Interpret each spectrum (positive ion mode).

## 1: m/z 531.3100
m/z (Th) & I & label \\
126.022 & 23 & C2H8NO3S+ \\
199.148 & 4 & C15H19+ \\
208.064 & 17 & C7H14NO4S+ \\
209.132 & 6 &  \\
227.143 & 11 & C16H19O+ \\
235.148 & 9 &  \\
253.159 & 12 &  \\
317.226 & 19 &  \\
335.237 & 55 &  \\
353.248 & 5 &  \\
460.252 & 82 & C26H38NO4S+ (H9NO3 lost) \\
478.263 & 100 & C26H40NO5S+ (2 H2O + NH3 lost) \\
496.272 & 29 & C26H42NO6S+ (H2O + NH3 lost) \\
514.284 & 43 & C26H44NO7S+ (NH3 lost) \\
Result: Likely formula C26H43NO7S ([M+NH4]+, ion C26H47N2O7S+). Class: Steroids and steroid derivatives. Eluted at 13.1 min. CE 30.
Possible structures for C26H43NO7S [M+NH4]+ (probability): 7-oxo-taurodeoxycholate, CC(CCC(=O)NCCS(=O)(=O)O)C1CCC2C3C(=O)CC4CC(O)CCC4(C)C3CC(O)C12C: 0.30; something else: 0.70

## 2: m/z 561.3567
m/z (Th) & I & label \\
126.022 & 13 & C2H8NO3S+ \\
199.149 & 5 & C15H19+ \\
208.063 & 8 &  \\
209.133 & 8 &  \\
213.164 & 5 & C16H21+ \\
227.143 & 10 & C16H19O+ \\
227.181 & 5 &  \\
319.241 & 14 & C16H35N2O2S+ \\
337.252 & 29 & C16H37N2O3S+ \\
462.267 & 100 & C26H40NO4S+ (C2H13NO3 lost) \\
480.278 & 34 & C26H42NO5S+ (C2H11NO2 lost) \\
498.288 & 16 & C26H44NO6S+ (C2H9NO lost) \\
516.302 & 4 &  \\
561.356 & 14 & precursor \\
Result: Likely formula C28H49NO7S ([M+NH4]+, ion C28H53N2O7S+). Class: Steroids and steroid derivatives. Eluted at 13.2 min. CE 30.
Possible structures for C28H49NO7S [M+NH4]+ (probability): CCOC1CCC2(C)C(C1)CC(O)C1C2CC(O)C2(C)C(C(C)CCC(=O)NCCS(=O)(=O)O)CCC12 (in silico): 0.07; CCOC1CC2CC(O)CCC2(C)C2CC(O)C3(C)C(C(C)CCC(=O)NCCS(=O)(=O)O)CCC3C12 (in silico): 0.06; something else: 0.87

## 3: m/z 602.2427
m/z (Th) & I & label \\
114.066 & 61 &  \\
115.070 & 8 &  \\
148.004 & 100 & C2H7NNaO3S+ \\
337.253 & 12 &  \\
355.265 & 13 & C19H40NaO2S+ \\
361.251 & 8 &  \\
459.279 & 28 & C24H43O6S+ \\
486.267 & 75 & C22H41NNaO9+ \\
487.277 & 33 &  \\
504.275 & 92 & C26H43NNaO5S+ (H2O4S lost) \\
513.283 & 12 &  \\
522.287 & 11 & C26H45NNaO6S+ (SO3 lost) \\
531.290 & 27 &  \\
549.304 & 17 &  \\
Result: [M+Na]+ of C26H45NO9S2; probably taurodeoxycholic acid 3-sulfate, CC(CCC(=O)NCCS(=O)(=O)O)C1CCC2C3CCC4CC(OS(=O)(=O)O)CCC4(C)C3CC(O)C12C or a near isomer. Class: Steroids and steroid derivatives. Eluted at 12.9 min. CE 30.

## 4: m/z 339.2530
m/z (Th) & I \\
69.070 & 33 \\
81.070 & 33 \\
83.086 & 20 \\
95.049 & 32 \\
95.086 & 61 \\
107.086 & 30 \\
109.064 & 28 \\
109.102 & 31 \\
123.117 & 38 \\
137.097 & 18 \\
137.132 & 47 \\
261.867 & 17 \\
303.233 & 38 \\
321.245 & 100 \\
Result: Low-mass fragments fit 137.132 C10H17+, 123.117 C9H15+, 109.102 C8H13+, 109.064 C7H9O+, 107.086 C8H11+, 95.086 C7H11+, 95.049 C6H7O+, 83.086 C6H11+, 81.070 C6H9+, 69.070 C5H9+. Eluted at 12.9 min. CE 30.

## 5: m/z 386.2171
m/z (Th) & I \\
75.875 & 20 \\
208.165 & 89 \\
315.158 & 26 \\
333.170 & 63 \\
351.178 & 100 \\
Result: Tentative composition C19H32NO7+. The spectrum may be mixed. Eluted at 12.9 min. CE 30.

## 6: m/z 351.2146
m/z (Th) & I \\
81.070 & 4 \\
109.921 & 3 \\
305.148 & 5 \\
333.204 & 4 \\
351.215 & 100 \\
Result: The ion is C18H32NaO5+. Another ion of the same compound would help confirm this. Eluted at 12.9 min. CE 30.

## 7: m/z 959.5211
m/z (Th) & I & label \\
71.049 & 15 & C4H7O+ \\
85.029 & 38 & C4H5O2+ \\
95.086 & 15 & C7H11+ \\
129.055 & 14 & C6H9O3+ \\
141.018 & 27 & C6H5O4+ \\
149.133 & 20 & C11H17+ \\
189.164 & 19 & C14H21+ \\
205.159 & 15 & C14H21O+ \\
207.175 & 15 & C14H23O+ \\
421.346 & 63 & C30H45O+ \\
439.357 & 100 & C30H47O2+ \\
457.368 & 88 & C30H49O3+ \\
597.379 & 18 & C36H53O7+ \\
615.389 & 15 & C36H55O8+ \\
Result: [M+H]+ of C48H78O19; a weak lead is soyasaponin A3, CC1OC(OC2C(OC3C(OC4CCC5(C)C(CCC6(C)C5CC=C5C7CC(C)(C)C(O)C(O)C7(C)CCC56C)C4(C)CO)OC(C(=O)O)C(O)C3O)OC(CO)C(O)C2O)C(O)C(O)C1O or something close to it. Eluted at 13.0 min. CE 30.
Possible structures for C48H78O19 [M+H]+ (probability): CC1OC(OC2C(OC3C(OC4CCC5(C)C(CCC6(C)C5CC=C5C7CC(C)(CO)CC(O)C7(C)CCC56C)C4(C)CO)OC(C(=O)O)C(O)C3O)OC(CO)C(O)C2O)C(O)C(O)C1O: 0.20; soyasaponin A3, CC1OC(OC2C(OC3C(OC4CCC5(C)C(CCC6(C)C5CC=C5C7CC(C)(C)C(O)C(O)C7(C)CCC56C)C4(C)CO)OC(C(=O)O)C(O)C3O)OC(CO)C(O)C2O)C(O)C(O)C1O: 0.10; something else: 0.70

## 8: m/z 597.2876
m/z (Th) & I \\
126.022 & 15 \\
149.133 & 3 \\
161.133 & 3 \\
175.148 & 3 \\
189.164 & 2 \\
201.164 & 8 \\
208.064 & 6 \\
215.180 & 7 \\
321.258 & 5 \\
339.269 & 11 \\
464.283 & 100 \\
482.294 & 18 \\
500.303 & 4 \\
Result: The ion is C26H49N2O9S2+. Eluted at 12.9 min. CE 30.

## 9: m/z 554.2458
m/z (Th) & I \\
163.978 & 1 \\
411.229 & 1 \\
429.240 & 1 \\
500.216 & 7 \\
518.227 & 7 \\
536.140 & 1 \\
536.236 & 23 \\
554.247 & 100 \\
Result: Ranked ion formulas (unconfirmed): C27H37N3NaO8+ (score 0.15, explains 88%). Losses from the precursor: H2O to 536.236. Eluted at 13.2 min. CE 30.

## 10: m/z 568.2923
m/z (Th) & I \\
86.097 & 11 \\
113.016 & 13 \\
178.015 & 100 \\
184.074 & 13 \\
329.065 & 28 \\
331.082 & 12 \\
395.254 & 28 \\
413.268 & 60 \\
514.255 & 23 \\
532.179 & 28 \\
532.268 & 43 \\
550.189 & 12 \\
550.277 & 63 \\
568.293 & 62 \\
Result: The ion is C27H47NNaO8S+. Another ion of the same compound would help confirm this. Eluted at 13.1 min. CE 30.

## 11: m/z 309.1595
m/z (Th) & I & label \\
59.049 & 6 & C3H7O+ \\
67.054 & 5 & C5H7+ \\
81.071 & 8 & C6H9+ \\
107.049 & 7 & C7H7O+ \\
107.085 & 7 & C8H11+ \\
121.101 & 7 & C9H13+ \\
144.081 & 100 & C10H10N+ \\
150.936 & 5 &  \\
161.108 & 10 & C10H13N2+ \\
210.000 & 12 &  \\
273.186 & 11 &  \\
291.162 & 6 &  \\
291.194 & 23 &  \\
309.160 & 23 & precursor \\
Result: Likely formula C19H20N2O2 ([M+H]+, ion C19H21N2O2+). Eluted at 13.2 min. CE 30.

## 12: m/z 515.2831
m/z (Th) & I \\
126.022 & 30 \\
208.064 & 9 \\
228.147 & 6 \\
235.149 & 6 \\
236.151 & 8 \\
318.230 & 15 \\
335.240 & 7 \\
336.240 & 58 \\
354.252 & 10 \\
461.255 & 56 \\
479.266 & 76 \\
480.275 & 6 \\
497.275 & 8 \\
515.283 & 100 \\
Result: The ion is C24H44NaO10+. Another ion of the same compound would help confirm this. Eluted at 13.1 min. CE 30.

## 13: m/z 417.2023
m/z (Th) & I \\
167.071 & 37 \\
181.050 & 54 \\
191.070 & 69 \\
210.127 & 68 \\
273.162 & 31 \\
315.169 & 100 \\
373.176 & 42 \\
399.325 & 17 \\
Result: Tentative composition C22H29N2O6+. This scan alone may not settle the call. Eluted at 13.0 min. CE 30.

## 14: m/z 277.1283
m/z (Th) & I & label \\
67.054 & 5 & C5H7+ \\
93.070 & 6 & C7H9+ \\
95.086 & 5 & C7H11+ \\
105.018 & 4 & C3H5O4+ \\
107.086 & 6 & C8H11+ \\
107.967 & 6 &  \\
115.039 & 6 & C5H7O3+ \\
121.101 & 8 & C9H13+ \\
129.018 & 8 & C5H5O4+ \\
133.049 & 10 & C5H9O4+ \\
135.117 & 8 & C10H15+ \\
157.050 & 100 & C7H9O4+ \\
203.091 & 9 & C9H15O5+ (C3H6O2 lost) \\
208.178 & 8 &  \\
Result: [M+H]+ of C12H20O7, probably Triethyl citrate, CCOC(=O)CC(O)(CC(=O)OCC)C(=O)OCC. Class: Carboxylic acids and derivatives. Eluted at 12.9 min. CE 30.
Possible structures for C12H20O7 [M+H]+ (probability): Triethyl citrate, CCOC(=O)CC(O)(CC(=O)OCC)C(=O)OCC: 0.89; something else: 0.11

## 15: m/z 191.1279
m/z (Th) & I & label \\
57.070 & 22 & C4H9+ \\
59.049 & 100 & C3H7O+ \\
73.028 & 28 & C3H5O2+ \\
167.977 & 4 &  \\
Result: Likely formula C9H18O4 ([M+H]+, ion C9H19O4+). The spectrum may be mixed. Eluted at 13.2 min. CE 30.
Possible structures for C9H18O4 [M+H]+ (probability): 2-(2-butoxyethoxy)ethyl formate, CCCCOCCOCCOC=O: 0.13; something else: 0.87

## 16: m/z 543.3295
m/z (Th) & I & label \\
135.827 & 1 &  \\
481.332 & 2 &  \\
525.321 & 3 & C30H46NaO6+ (H2O lost) \\
543.330 & 100 & precursor \\
Result: Tentative composition C30H48NaO7+. This scan alone may not settle the call. Eluted at 13.2 min. CE 30.
Possible structures for C30H48O7 [M+Na]+ (probability): Cucurbitacin IIb, CC(C)(O)CCC(=O)C(C)(O)C1C(O)CC2(C)C3CC=C4C(CC(O)C(O)C4(C)C)C3(C)C(=O)CC12C: 0.15; CC(C)(O)CCC(=O)C(C)(O)C1C(O)CC2(C)C3CC=C4C(CCC(O)C4(C)C)C3(CO)C(=O)CC12C: 0.03; something else: 0.82

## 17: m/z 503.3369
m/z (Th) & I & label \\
119.086 & 16 & C9H11+ \\
121.101 & 15 & C9H13+ \\
173.132 & 18 & C13H17+ \\
175.149 & 25 & C13H19+ \\
201.164 & 20 & C15H21+ \\
221.154 & 14 & C14H21O2+ \\
325.253 & 15 & C23H33O+ \\
391.301 & 18 & C28H39O+ \\
409.312 & 29 & C28H41O2+ (C2H6O4 lost) \\
419.293 & 18 &  \\
437.303 & 26 &  \\
450.267 & 100 &  \\
467.318 & 33 & C30H43O4+ (2 H2O lost) \\
468.280 & 23 &  \\
Result: Tentative composition C30H47O6+. Eluted at 13.2 min. CE 30.

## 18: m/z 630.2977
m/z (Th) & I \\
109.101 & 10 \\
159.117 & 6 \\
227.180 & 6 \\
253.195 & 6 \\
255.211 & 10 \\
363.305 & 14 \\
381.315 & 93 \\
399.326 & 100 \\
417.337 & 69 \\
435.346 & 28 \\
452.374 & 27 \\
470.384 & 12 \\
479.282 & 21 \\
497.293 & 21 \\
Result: Low-mass fragments fit 159.117 C12H15+, 109.101 C8H13+. Eluted at 12.9 min. CE 30.

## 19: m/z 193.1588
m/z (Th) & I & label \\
67.054 & 3 &  \\
69.070 & 3 &  \\
95.086 & 3 &  \\
107.960 & 3 &  \\
107.967 & 14 &  \\
109.101 & 5 & C8H13+ (C5H8O lost) \\
119.086 & 3 & C9H11+ (C4H10O lost) \\
135.117 & 4 & C10H15+ (C3H6O lost) \\
137.096 & 79 & C9H13O+ (C4H8 lost) \\
151.112 & 4 & C10H15O+ (C3H6 lost) \\
165.128 & 3 &  \\
170.973 & 3 &  \\
175.148 & 8 & C13H19+ (H2O lost) \\
193.159 & 100 & precursor \\
Result: Likely formula C13H20O ([M+H]+, ion C13H21O+). Eluted at 13.1 min. CE 30.
Possible structures for C13H20O [M+H]+ (probability): Ionone, CC(=O)C=CC1C(C)=CCCC1(C)C: 0.24; 3,5,5-trimethyl-6-(2-methylprop-1-enyl)cyclohex-3-en-1-one, CC(C)=CC1C(=O)CC(C)=CC1(C)C: 0.04; something else: 0.72

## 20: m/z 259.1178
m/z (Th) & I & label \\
69.034 & 100 & C4H5O+ \\
87.045 & 9 & C4H7O2+ \\
155.070 & 6 & C8H11O3+ \\
251.248 & 3 &  \\
Result: Tentative composition C12H19O6+. Eluted at 13.2 min. CE 30.
Possible structures for C12H18O6 [M+H]+ (probability): CC=CC(=O)OCC(O)C(O)COC(=O)C=CC: 0.30; 3-[3-[(Z)-but-2-enoyl]oxybutanoyloxy]butanoic acid, CC=CC(=O)OC(C)CC(=O)OC(C)CC(=O)O: 0.08; 4,8,12-trimethyl-1,5,9-trioxacyclododecane-2,6,10-trione, CC1CC(=O)OC(C)CC(=O)OC(C)CC(=O)O1: 0.07; C=C(C)C(=O)OCC(O)C(O)COC(=O)C(=C)C: 0.06; something else: 0.49

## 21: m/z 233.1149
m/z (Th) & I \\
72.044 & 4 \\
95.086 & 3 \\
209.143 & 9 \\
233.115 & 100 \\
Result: The ion is C12H18NaO3+. Another ion of the same compound would help confirm this. Eluted at 13.1 min. CE 30.

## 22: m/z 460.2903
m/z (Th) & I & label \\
71.086 & 8 & C5H11+ \\
84.045 & 47 & C4H6NO+ \\
100.954 & 7 &  \\
102.055 & 24 & C4H8NO2+ \\
115.929 & 7 &  \\
126.022 & 15 &  \\
130.050 & 100 & C5H8NO3+ \\
148.061 & 75 & C5H10NO4+ \\
149.134 & 8 &  \\
277.217 & 36 & C18H29O2+ \\
285.075 & 82 &  \\
295.228 & 23 & C18H31O3+ \\
335.236 & 28 &  \\
442.281 & 27 & C23H40NO7+ (H2O lost) \\
Result: Likely formula C23H41NO8 ([M+H]+, ion C23H42NO8+). Class: Carboxylic acids and derivatives. Eluted at 12.9 min. CE 30.
Possible structures for C23H41NO8 [M+H]+ (probability): O=C(O)CCCCCCCC(O)CCCCCCCCC(=O)NC(CCC(=O)O)C(=O)O (in silico): 0.13; CCCCCCCCC1OOC(CCCCCCCC(=O)NC(CCC(=O)O)C(=O)O)O1 (in silico): 0.03; something else: 0.84

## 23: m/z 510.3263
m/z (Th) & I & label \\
95.086 & 20 & C7H11+ \\
97.101 & 23 & C7H13+ \\
120.065 & 48 & C4H10NO3+ \\
151.112 & 22 & C10H15O+ \\
156.032 & 31 &  \\
195.137 & 21 & C12H19O2+ \\
209.206 & 22 &  \\
213.148 & 30 & C12H21O3+ \\
277.217 & 100 & C18H29O2+ \\
295.227 & 61 &  \\
337.251 & 33 &  \\
474.319 & 31 &  \\
492.280 & 46 &  \\
510.330 & 39 & precursor \\
Result: Tentative composition C24H48NO10+. This scan alone may not settle the call. Eluted at 13.0 min. CE 30.

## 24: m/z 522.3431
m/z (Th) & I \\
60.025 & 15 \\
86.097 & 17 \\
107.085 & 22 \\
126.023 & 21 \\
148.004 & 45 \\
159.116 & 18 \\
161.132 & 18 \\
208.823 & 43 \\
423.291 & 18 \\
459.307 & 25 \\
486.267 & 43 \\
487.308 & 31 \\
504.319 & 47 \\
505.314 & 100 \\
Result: Tentative composition C29H48NO7+. This scan alone may not settle the call. Eluted at 13.0 min. CE 30.

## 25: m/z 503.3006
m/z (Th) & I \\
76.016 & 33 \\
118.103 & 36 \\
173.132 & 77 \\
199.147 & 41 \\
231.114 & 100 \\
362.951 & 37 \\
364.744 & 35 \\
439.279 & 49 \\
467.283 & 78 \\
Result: Tentative composition C29H43O7+. This scan alone may not settle the call. Eluted at 13.1 min. CE 30.

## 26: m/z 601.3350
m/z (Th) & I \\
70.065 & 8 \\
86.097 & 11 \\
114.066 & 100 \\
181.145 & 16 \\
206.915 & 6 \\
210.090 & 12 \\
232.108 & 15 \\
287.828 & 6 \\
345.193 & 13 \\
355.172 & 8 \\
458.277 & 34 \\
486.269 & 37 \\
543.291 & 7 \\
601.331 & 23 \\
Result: Low-mass fragments fit 114.066 C4H8N3O+, 86.097 C5H12N+, 70.065 C4H8N+. Eluted at 12.9 min. CE 30.

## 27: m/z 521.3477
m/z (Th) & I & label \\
95.086 & 37 & C7H11+ \\
173.132 & 59 & C13H17+ \\
175.148 & 49 & C13H19+ \\
221.154 & 34 & C14H21O2+ \\
391.302 & 46 &  \\
409.312 & 71 & C28H41O2+ \\
411.291 & 59 & C27H39O3+ \\
419.295 & 38 & C29H39O2+ \\
421.311 & 41 & C29H41O2+ \\
437.306 & 65 & C29H41O3+ (CH8O4 lost) \\
439.319 & 36 &  \\
449.303 & 49 &  \\
467.316 & 100 & C30H43O4+ (3 H2O lost) \\
485.328 & 84 & C30H45O5+ (2 H2O lost) \\
Result: [M+H]+ of C30H48O7; a weak lead is Platicodigenin, CC1(C)CCC2(C(=O)O)C(O)CC3(C)C(=CCC4C5(C)CC(O)C(O)C(CO)(CO)C5CCC43C)C2C1 or something close to it. Eluted at 13.2 min. CE 30.

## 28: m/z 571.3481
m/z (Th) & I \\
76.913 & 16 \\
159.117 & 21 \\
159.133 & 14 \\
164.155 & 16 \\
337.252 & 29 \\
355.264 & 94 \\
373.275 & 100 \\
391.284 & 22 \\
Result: Tentative composition C30H51O10+. This scan alone may not settle the call. Eluted at 13.1 min. CE 30.

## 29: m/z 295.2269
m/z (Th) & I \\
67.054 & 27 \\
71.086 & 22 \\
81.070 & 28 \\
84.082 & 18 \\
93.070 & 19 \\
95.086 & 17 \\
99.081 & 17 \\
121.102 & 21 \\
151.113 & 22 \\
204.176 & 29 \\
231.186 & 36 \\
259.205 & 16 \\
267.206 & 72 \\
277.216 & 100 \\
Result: Losses from the precursor: H2O to 277.216, 2 H2O to 259.205. Low-mass fragments fit 121.102 C9H13+, 99.081 C6H11O+, 95.086 C7H11+, 93.070 C7H9+, 81.070 C6H9+, 71.086 C5H11+, 67.054 C5H7+. Eluted at 13.2 min. CE 30.

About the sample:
MS platform: Thermo Q Exactive Orbitrap
This injection: run type: pooled QC; material: Feces; chromatography: Reversed phase; Thermo Hypersil GOLD aQ (100 x 2.1mm,1.9um)
Project: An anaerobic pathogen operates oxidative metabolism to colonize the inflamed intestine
